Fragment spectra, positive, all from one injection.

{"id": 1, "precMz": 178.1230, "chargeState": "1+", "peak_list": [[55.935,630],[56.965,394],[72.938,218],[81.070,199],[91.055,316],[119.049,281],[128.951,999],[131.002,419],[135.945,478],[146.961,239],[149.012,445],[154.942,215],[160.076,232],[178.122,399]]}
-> Ion formula probably C11H16NO+. The call may need more than this one scan. Some main peaks are unassigned, so the spectrum may be mixed. tR 439 s.

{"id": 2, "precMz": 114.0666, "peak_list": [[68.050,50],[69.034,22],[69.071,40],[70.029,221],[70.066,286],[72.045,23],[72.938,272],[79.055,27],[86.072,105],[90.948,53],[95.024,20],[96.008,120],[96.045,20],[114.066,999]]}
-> Ion formula probably C4H8N3O+. tR 440 s.

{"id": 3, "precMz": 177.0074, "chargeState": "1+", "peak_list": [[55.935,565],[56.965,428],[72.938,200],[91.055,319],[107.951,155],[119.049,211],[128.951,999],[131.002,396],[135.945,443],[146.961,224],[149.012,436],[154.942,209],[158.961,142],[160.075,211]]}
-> Reads as iron adduct ion (FeC2H9N4O2+). tR 440 s.

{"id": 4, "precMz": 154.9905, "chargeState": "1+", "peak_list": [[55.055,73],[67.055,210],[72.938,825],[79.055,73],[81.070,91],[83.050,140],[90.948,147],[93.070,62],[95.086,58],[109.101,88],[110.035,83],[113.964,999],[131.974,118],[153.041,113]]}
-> Reads as iron adduct ion (FeC4H7N2O+). tR 440 s.

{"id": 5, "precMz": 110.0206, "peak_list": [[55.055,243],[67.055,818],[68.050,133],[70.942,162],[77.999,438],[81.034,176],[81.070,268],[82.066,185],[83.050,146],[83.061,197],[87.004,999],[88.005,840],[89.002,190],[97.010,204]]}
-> No formula scored well. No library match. tR 438 s.

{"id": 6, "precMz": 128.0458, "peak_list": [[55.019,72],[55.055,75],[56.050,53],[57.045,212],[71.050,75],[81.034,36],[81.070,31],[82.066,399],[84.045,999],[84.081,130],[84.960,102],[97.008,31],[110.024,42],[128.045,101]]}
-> Ion formula probably C4H6N3O2+. tR 440 s.

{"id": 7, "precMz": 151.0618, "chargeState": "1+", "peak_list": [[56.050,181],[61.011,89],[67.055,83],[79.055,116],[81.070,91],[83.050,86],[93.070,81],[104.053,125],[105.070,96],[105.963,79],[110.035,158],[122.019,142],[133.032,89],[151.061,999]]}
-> Composition C6H7N4O+; not identified further. tR 440 s.

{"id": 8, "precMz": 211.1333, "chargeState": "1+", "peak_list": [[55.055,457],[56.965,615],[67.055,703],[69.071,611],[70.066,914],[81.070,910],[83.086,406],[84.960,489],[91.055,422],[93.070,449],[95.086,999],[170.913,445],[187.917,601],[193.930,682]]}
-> Fragments with one fitting formula: 95.086 C7H11+, 93.070 C7H9+, 91.055 C7H7+, 83.086 C6H11+, 81.070 C6H9+, 69.071 C5H9+, 67.055 C5H7+, 55.055 C4H7+. No formula scored well. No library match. tR 438 s.

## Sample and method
MS platform: Q Exactive Plus
Method: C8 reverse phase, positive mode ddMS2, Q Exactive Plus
Run type: pooled QC
Title: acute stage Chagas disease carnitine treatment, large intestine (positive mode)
